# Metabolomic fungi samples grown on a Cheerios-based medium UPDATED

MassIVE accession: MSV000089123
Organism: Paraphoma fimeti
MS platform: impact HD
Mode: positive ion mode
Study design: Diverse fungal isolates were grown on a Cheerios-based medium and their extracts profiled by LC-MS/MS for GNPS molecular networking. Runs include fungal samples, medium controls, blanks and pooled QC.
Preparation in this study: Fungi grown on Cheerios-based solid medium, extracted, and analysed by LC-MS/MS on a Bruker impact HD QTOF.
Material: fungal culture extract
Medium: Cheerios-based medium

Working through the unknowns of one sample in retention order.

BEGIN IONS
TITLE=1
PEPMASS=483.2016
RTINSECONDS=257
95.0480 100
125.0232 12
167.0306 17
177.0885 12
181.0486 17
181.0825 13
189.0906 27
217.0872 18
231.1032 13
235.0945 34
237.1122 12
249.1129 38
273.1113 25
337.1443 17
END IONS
Mass differences fit C6H10O4 to 337.1443.

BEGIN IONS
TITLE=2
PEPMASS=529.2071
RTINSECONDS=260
95.0487 81 C6H7O+
179.0337 12 C9H7O4+
181.0493 72 C9H9O4+
197.0444 13 C9H9O5+
203.1070 11 C13H15O2+
207.0657 13 C11H11O4+
217.0860 24 C13H13O3+
219.0645 24 C12H11O4+
231.1002 14 C14H15O3+
245.0806 45 C14H13O4+
249.1122 100 C14H17O4+
250.1159 16
263.0914 24 C14H15O5+
281.1022 15 C14H17O6+
END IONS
Likely formula C28H32O10 ([M+H]+, ion C28H33O10+). Likely class: Organooxygen compounds.

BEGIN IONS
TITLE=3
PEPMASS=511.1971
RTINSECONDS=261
95.0486 100 C6H7O+
123.0405 22
149.0958 17 C10H13O+
153.0534 16 C8H9O3+
181.0503 84
181.0875 23
197.0449 19 C9H9O5+
209.0767 20
231.1019 21 C14H15O3+
233.0815 18 C13H13O4+
236.1494 31
245.0807 29 C14H13O4+
247.0946 32 C14H15O4+
249.1115 37 C14H17O4+
END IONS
Ion formula C28H31O9+; adduct and structure open. This scan alone may not settle the call.

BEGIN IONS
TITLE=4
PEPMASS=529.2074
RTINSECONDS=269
95.0487 100 C6H7O+
96.0517 12
109.0659 14
123.0405 15
137.0570 16
179.0322 14 C9H7O4+
191.0708 12 C11H11O3+
197.0788 11 C10H13O4+
205.0859 11 C12H13O3+
217.0863 14 C13H13O3+
219.1028 19
233.1151 19 C14H17O3+
247.0959 46 C14H15O4+
249.1122 20 C14H17O4+
END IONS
Tentative composition C28H33O10+.

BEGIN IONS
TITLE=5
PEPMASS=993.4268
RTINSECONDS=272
95.0489 22 C6H7O+
109.0645 5 C7H9O+
123.0798 4
195.0994 5 C11H15O3+
249.1122 100 C14H17O4+
250.1178 14
367.1597 5 C15H27O10+
479.2055 21 C28H31O7+
480.2050 7
495.2037 15 C21H35O13+
495.2680 6 C37H35O+
497.2177 16
499.2446 10 C32H35O5+
END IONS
Tentative composition C56H65O16+.

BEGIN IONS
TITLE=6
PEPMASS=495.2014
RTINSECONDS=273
95.0487 100 C6H7O+
135.0437 23 C8H7O2+
151.0387 22 C8H7O3+
152.0459 15 C8H8O3+•
175.1118 13 C12H15O+
181.0492 56 C9H9O4+
181.0850 12 C10H13O3+
203.1060 20 C13H15O2+
207.0650 12 C11H11O4+
215.0551 13 C9H11O6+
231.1019 33 C14H15O3+
249.1123 54 C14H17O4+
353.1371 14 C21H21O5+
421.2018 23 C26H29O5+ loss of C2H2O3
END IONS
Tentative composition C28H31O8+.

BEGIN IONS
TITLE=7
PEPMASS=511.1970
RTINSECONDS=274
95.0492 100 C6H7O+
123.0412 20
179.0332 27 C9H7O4+
181.0493 51 C9H9O4+
181.0848 17 C10H13O3+
202.0993 26 C13H14O2+•
219.1017 20 C13H15O3+
231.0658 19 C13H11O4+
231.1022 25 C14H15O3+
245.0798 26 C14H13O4+
247.0959 77 C14H15O4+
249.1116 54 C14H17O4+
265.1081 21 C14H17O5+
447.1794 42 C27H27O6+ loss of CH2O2 + H2O
END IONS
Tentative composition C28H31O9+.

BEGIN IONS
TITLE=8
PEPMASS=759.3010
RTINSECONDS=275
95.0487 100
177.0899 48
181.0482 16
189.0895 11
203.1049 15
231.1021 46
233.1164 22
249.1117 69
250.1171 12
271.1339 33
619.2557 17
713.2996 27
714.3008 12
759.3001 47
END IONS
Formula candidates: C42H47O13+ (score 0.35, explains 94%).

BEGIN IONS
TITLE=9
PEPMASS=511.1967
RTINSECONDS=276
95.0487 100 C6H7O+
123.0398 24
137.0568 28
181.0488 48 C9H9O4+
181.0840 25 C10H13O3+
205.0836 21 C12H13O3+
217.0838 25 C13H13O3+
219.1021 25 C13H15O3+
231.1035 24
233.1264 40
247.0974 80 C14H15O4+
249.1105 55 C14H17O4+
265.1078 28 C14H17O5+
267.1221 21 C14H19O5+
END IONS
Likely formula C28H30O9 ([M+H]+, ion C28H31O9+). This scan alone may not settle the call.
Structure candidates for C28H30O9 [M+H]+, most likely first: Terreulactone A, COc1ccc(-c2cc3c(c(=O)o2)CC2(O)C(C)(CCC45OC(=O)C(OC)(C(=O)C24C)C5(C)C)O3)cc1, p=0.28; Millmerranone E, COc1ccc(-c2cc3c(c(=O)o2)CC2(O)C(C)(CCC4(O)C(C)(C)C5=C(OCO5)C(=O)C24C)O3)cc1, p=0.19; other, p=0.53

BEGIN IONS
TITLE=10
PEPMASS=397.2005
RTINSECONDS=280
67.0548 23 C5H7+
95.0491 100 C6H7O+
137.0596 13
147.1158 15 C11H15+
165.0919 15
193.0850 23 C11H13O3+
203.1065 14 C13H15O2+
217.0868 13 C13H13O3+
227.1070 12 C15H15O2+
253.1978 13
273.1116 27 C16H17O4+
285.1489 45 C18H21O3+
286.1513 13
323.1642 23 C21H23O3+ loss of C3H6O2
END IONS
Tentative composition C24H29O5+.
Structure candidates, most likely first: CC=CC=CC(=O)CC1=C(C)C(=O)C2(C)OC(=O)C1(C)C2CC(=O)C=CC=CC as [M+H]+, p=0.12; CC=CC=CC(O)=C1C(=O)C(C)=C(O)C2(C)OC3(O)C(C)C(C)=C(C)C(=O)C3(C)C12 as [M+H-H2O]+ (in silico), p=0.03; other, p=0.85

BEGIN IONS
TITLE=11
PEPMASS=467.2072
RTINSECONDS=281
95.0487 26 C6H7O+
137.0587 8
151.0381 14 C8H7O3+
153.0543 4 C8H9O3+
175.0752 5 C11H11O2+
191.1066 6 C12H15O2+
201.0905 8 C13H13O2+
219.1019 58 C13H15O3+
220.1051 7
253.0860 40 C16H13O3+
254.0898 7
271.0958 4 C16H15O4+
321.1491 100 C21H21O3+
322.1519 27
END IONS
Likely formula C27H30O7 ([M+H]+, ion C27H31O7+).

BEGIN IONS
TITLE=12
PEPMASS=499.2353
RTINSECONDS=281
95.0484 100 C6H7O+
123.0401 15
123.0799 16
165.0529 17 C9H9O3+
175.0750 27 C11H11O2+
181.0481 45 C9H9O4+
181.0858 16 C10H13O3+
207.1021 13 C12H15O3+
217.0856 21 C13H13O3+
231.1027 17
233.1179 26 C14H17O3+
241.1239 14
249.1131 45 C14H17O4+
251.1291 14
END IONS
Ion formula C28H35O8+; adduct and structure open. This scan alone may not settle the call.
Structure candidates for C28H34O8 [M+H]+, most likely first: Bisvertinol, CC=CC=CC(=O)C1=C(O)C2(C)C3C(C(=O)C=CC=CC)=C(O)C(C)=C(O)C3(C)OC2(O)C(C)(O)C1, p=0.19; CC=CC=CC(O)=C1C(=O)C(C)=C(O)C2(C)OC3(O)C(C)(O)CC4=C(OC(C=CC)CC4=O)C3(C)C12, p=0.07; other, p=0.74

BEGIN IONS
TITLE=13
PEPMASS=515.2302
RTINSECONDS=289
95.0491 100 C6H7O+
149.0951 10 C10H13O+
179.0341 17 C9H7O4+
181.0487 27 C9H9O4+
181.0840 14 C10H13O3+
193.0844 10 C11H13O3+
197.0450 13 C9H9O5+
205.0841 11 C12H13O3+
219.1007 22 C13H15O3+
231.1009 13 C14H15O3+
247.0969 46 C14H15O4+
249.1123 32 C14H17O4+
265.1081 12 C14H17O5+
513.3477 26
END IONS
Tentative composition C28H35O9+.
Structure candidates for C28H34O9 [M+H]+, most likely first: CC=CC=CC(O)=C1C(=O)C(C)=C(O)C2(C)OC3(O)C(C)(O)C(=O)C(C(=O)CCC=CC)=C(O)C3(C)C12, p=0.23; other, p=0.77

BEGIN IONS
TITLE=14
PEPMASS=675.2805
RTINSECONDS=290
95.0488 100 C6H7O+
181.0486 17 C9H9O4+
231.1028 26
257.1172 33 C16H17O3+
273.1140 29
299.1278 89 C18H19O4+
300.1304 20
359.1136 22 C19H19O7+
425.1610 21 C24H25O7+
427.1758 55 C24H27O7+
428.1810 22
435.1804 16 C26H27O6+
529.2236 18 C32H33O7+
563.2299 18 C32H35O9+
END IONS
Likely formula C38H42O11 ([M+H]+, ion C38H43O11+).

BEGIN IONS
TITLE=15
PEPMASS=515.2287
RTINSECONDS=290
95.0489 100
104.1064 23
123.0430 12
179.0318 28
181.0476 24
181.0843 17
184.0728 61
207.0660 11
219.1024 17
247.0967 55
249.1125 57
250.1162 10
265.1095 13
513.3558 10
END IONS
Formula candidates: C29H31N4O5+ (score 0.13, explains 93%). Small ions: 104.1064 C5H14NO+. Commonly read as 104.1064 (choline), though other structures fit.

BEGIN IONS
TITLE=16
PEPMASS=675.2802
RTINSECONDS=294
95.0487 73 C6H7O+
123.0796 11
249.1111 12 C14H17O4+
257.1175 46 C16H17O3+
273.1147 18
299.1278 100 C18H19O4+
300.1342 20 C18H20O4+•
307.1389 11 C13H23O8+
359.1095 33 C19H19O7+
427.1747 88 C24H27O7+
428.1796 29
435.1809 22 C26H27O6+
529.2244 34
563.2278 27 C32H35O9+
END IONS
Likely formula C38H42O11 ([M+H]+, ion C38H43O11+).

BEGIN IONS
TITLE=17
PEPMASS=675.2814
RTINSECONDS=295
95.0489 63 C6H7O+
137.0576 16
193.0845 11 C11H13O3+
257.1165 42 C16H17O3+
273.1115 15 C16H17O4+
299.1289 100 C18H19O4+
300.1306 17
315.1203 11 C18H19O5+
359.1114 30 C19H19O7+
427.1758 72 C24H27O7+
428.1801 29
435.1775 19 C26H27O6+
529.2228 28 C32H33O7+
563.2260 22 C32H35O9+
END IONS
Likely formula C38H42O11 ([M+H]+, ion C38H43O11+).

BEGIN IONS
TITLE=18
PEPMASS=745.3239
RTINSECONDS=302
95.0488 49 C6H7O+
123.0419 11
165.0547 11 C9H9O3+
181.0493 19 C9H9O4+
181.0831 11
197.0780 13
207.0634 10 C11H11O4+
231.1013 35 C14H15O3+
233.1181 12 C14H17O3+
249.1118 100 C14H17O4+
250.1146 20
255.1199 14 C13H19O5+
479.2064 43 C28H31O7+
480.2142 9
END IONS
Likely formula C42H48O12 ([M+H]+, ion C42H49O12+).

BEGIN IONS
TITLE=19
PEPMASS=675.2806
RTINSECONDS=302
95.0490 44 C6H7O+
137.0569 13
249.1136 15
257.1174 51 C16H17O3+
258.1175 13
273.1122 100 C16H17O4+
274.1133 15
299.1259 15 C18H19O4+
391.1922 10 C18H31O9+
435.1809 14 C26H27O6+
485.2364 38
486.2369 15
563.2244 11 C32H35O9+
613.2845 13
END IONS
Tentative composition C38H43O11+.

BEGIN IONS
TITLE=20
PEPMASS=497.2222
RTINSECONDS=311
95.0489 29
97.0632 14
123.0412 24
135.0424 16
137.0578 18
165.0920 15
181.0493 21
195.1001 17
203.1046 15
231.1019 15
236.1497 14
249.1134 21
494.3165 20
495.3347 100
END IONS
No confident match or formula.

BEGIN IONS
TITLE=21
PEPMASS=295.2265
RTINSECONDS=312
81.0339 50 C5H5O+
81.0693 31 C6H9+
93.0698 30 C7H9+
95.0494 30 C6H7O+
95.0845 27 C7H11+
105.0690 30 C8H9+
107.0843 27 C8H11+
109.1009 27 C8H13+
123.0800 27
133.1009 43 C10H13+
151.1098 100
161.1315 28 C12H17+
165.1267 43 C11H17O+
277.2164 37 C18H29O2+ loss of H2O
END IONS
Ion formula C18H31O3+; adduct and structure open.

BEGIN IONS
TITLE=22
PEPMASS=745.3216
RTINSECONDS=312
95.0485 43 C6H7O+
165.0553 9
181.0502 9 C9H9O4+
231.1016 26 C14H15O3+
232.1075 15 C14H16O3+•
233.1147 11 C14H17O3+
241.1210 30 C16H17O2+
249.1124 100 C14H17O4+
250.1165 19
477.1944 11 C21H33O12+
479.2067 31 C28H31O7+
480.2095 8
497.2162 11 C28H33O8+
745.3243 18 C42H49O12+ precursor
END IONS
Likely formula C42H48O12 ([M+H]+, ion C42H49O12+).

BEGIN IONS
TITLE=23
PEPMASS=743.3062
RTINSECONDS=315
95.0487 77 C6H7O+
123.0409 30
137.0567 25
181.0482 18 C9H9O4+
181.0842 20 C10H13O3+
231.0998 32 C14H15O3+
233.1174 22 C14H17O3+
247.0977 19
249.1117 100 C14H17O4+
251.1295 21
325.1468 23 C13H25O9+
477.1924 26
479.2043 19 C28H31O7+
495.1974 27 C28H31O8+
END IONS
Tentative composition C42H47O12+. This ion alone may not settle the call.

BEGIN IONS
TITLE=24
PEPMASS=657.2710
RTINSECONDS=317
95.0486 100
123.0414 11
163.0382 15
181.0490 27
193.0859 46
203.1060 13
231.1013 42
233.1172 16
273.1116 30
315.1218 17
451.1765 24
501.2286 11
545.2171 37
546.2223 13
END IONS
Formula candidates: C38H41O10+ (score 0.17, explains 96%).

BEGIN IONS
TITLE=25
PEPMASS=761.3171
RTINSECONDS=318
95.0489 32 C6H7O+
179.0331 16 C9H7O4+
181.0493 31 C9H9O4+
219.1017 16 C13H15O3+
231.1015 82 C14H15O3+
232.1053 17
233.1169 14 C14H17O3+
247.0963 100 C14H15O4+
248.0990 14
249.1131 41 C14H17O4+
265.1082 59
479.2059 73 C28H31O7+
480.2096 23
493.1841 16 C28H29O8+
END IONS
Likely formula C42H48O13 ([M+H]+, ion C42H49O13+).
Structure candidates for C42H48O13 [M+H]+, most likely first: trisorbicillinone A, CC=CC=CC(O)=C1C(=O)C2(C)C(=O)C(C)(O)C1C(C(=O)C1=C(O)C3(C)C4C(=C(O)C=CC=CC)C(=O)C(C)=C(O)C4(C)OC3(O)C(C)(O)C1=O)C2C=CC, p=0.07; CC=CC=CC(O)=C1C(=O)C(C)(O)C2(O)OC3(C)C(O)=C(C)C(=O)C(=C(O)C=CC4C(C)C5C(=C(O)C=CC=CC)C(=O)C4(C)C(=O)C5(C)O)C3C2(C)C1=O, p=0.03; other, p=0.90

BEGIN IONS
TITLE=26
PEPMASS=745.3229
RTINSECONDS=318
95.0486 46 C6H7O+
181.0498 18 C9H9O4+
181.0844 9 C10H13O3+
207.1020 15 C12H15O3+
231.1013 22 C14H15O3+
233.1174 53 C14H17O3+
247.0960 10 C14H15O4+
249.1121 100 C14H17O4+
250.1155 14
251.1267 11 C14H19O4+
325.1428 9 C20H21O4+
343.1544 9 C20H23O5+
479.2094 10 C21H35O12+
481.2229 27
END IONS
Likely formula C42H48O12 ([M+H]+, ion C42H49O12+).

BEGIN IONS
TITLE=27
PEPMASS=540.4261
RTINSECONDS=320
102.0915 11 C5H12NO+
123.0416 4
123.1151 13
130.0652 20 C9H8N+
283.2626 32 C18H35O2+
284.2678 8
340.3210 100 C21H42NO2+
341.3243 23
366.3371 4 C23H44NO2+
540.4262 25 C31H58NO6+ precursor
END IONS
Likely formula C31H57NO6 ([M+H]+, ion C31H58NO6+). Likely class: Fatty Acyls.
Structure candidates for C31H57NO6 [M+H]+, most likely first: CCCCCCCCCCCCCCCC(=O)OCCN1C(C)(C)CC(OC(=O)CCC(=O)O)CC1(C)C (in silico), p=0.23; other, p=0.77

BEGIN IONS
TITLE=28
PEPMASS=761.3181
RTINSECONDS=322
95.0484 49 C6H7O+
181.0485 20 C9H9O4+
221.0804 42 C12H13O4+
231.1015 32 C14H15O3+
233.1168 65 C14H17O3+
247.0967 51 C14H15O4+
249.1126 100 C14H17O4+
265.1077 34 C14H17O5+
325.1439 18 C20H21O4+
493.1864 17
495.2024 54
496.2068 17
743.3069 39 C42H47O12+ loss of H2O
744.3095 17
END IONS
Likely formula C42H48O13 ([M+H]+, ion C42H49O13+). Likely class: Organooxygen compounds.
Structure candidates for C42H48O13 [M+H]+, most likely first: trisorbicillinone A, CC=CC=CC(O)=C1C(=O)C2(C)C(=O)C(C)(O)C1C(C(=O)C1=C(O)C3(C)C4C(=C(O)C=CC=CC)C(=O)C(C)=C(O)C4(C)OC3(O)C(C)(O)C1=O)C2C=CC, p=0.07; CC=CC=CC(O)=C1C(=O)C(C)(O)C2(O)OC3(C)C(O)=C(C)C(=O)C(=C(O)C=CC4C(C)C5C(=C(O)C=CC=CC)C(=O)C4(C)C(=O)C5(C)O)C3C2(C)C1=O, p=0.03; other, p=0.90

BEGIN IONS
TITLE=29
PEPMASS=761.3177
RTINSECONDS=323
95.0490 69 C6H7O+
153.0172 17 C7H5O4+
181.0486 24 C9H9O4+
221.0806 42 C12H13O4+
231.1016 39 C14H15O3+
233.1172 69 C14H17O3+
247.0968 62 C14H15O4+
249.1120 100 C14H17O4+
250.1162 15
265.1075 24 C14H17O5+
325.1438 16 C20H21O4+
495.2031 49
496.2054 14
743.3072 31 C42H47O12+ loss of H2O
END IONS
Likely formula C42H48O13 ([M+H]+, ion C42H49O13+). Likely class: Organooxygen compounds.
Structure candidates for C42H48O13 [M+H]+, most likely first: trisorbicillinone A, CC=CC=CC(O)=C1C(=O)C2(C)C(=O)C(C)(O)C1C(C(=O)C1=C(O)C3(C)C4C(=C(O)C=CC=CC)C(=O)C(C)=C(O)C4(C)OC3(O)C(C)(O)C1=O)C2C=CC, p=0.07; CC=CC=CC(O)=C1C(=O)C(C)(O)C2(O)OC3(C)C(O)=C(C)C(=O)C(=C(O)C=CC4C(C)C5C(=C(O)C=CC=CC)C(=O)C4(C)C(=O)C5(C)O)C3C2(C)C1=O, p=0.03; other, p=0.90
